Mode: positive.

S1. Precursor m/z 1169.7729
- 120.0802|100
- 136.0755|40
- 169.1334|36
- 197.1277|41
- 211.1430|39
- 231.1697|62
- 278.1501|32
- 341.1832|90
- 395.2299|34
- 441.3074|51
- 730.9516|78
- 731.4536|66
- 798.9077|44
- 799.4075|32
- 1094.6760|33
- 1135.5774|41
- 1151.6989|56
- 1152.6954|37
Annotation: Fragments with one fitting formula: 169.1334 C9H17N2O+, 136.0755 C8H10NO+, 120.0802 C8H10N+. Possible markers: 136.0755 (tyrosine immonium), 120.0802 (phenylalanine immonium). No confident formula. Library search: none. Retention 5.1 min.

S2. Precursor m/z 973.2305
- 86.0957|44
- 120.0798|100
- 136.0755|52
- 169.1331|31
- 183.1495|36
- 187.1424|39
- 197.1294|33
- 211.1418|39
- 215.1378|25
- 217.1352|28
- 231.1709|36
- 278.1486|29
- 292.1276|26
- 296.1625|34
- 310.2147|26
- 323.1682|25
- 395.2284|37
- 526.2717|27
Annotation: Fragments with one fitting formula: 169.1331 C9H17N2O+, 136.0755 C8H10NO+, 120.0798 C8H10N+, 86.0957 C5H12N+. Possible markers: 136.0755 (tyrosine immonium), 120.0798 (phenylalanine immonium), 86.0957 (leucine or isoleucine immonium). No confident formula. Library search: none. Retention 5.4 min.

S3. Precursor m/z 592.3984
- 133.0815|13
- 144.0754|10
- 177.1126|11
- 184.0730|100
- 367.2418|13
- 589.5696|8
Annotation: Ion C30H59NO8P+, likely [M+H]+ of C30H58NO8P; structure open. Class: Glycerophospholipids. Confidence 0.85. Retention 8.3 min.
Fragment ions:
  184.0730 C5H15NO4P+

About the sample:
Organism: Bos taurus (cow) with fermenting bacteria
Instrument: maXis
Preparation in this study: Ethanol-water extraction (FoodOmics protocol); C18 reverse-phase UHPLC, Bruker maXis Impact HD, ESI positive, MS and MS/MS; sulfadimethoxine internal standard.
Extract: ethanol-water (19:1)
Material: milk with yogurt culture
Brand: homemade (Horizon milk+Kroger yogurt)
Method: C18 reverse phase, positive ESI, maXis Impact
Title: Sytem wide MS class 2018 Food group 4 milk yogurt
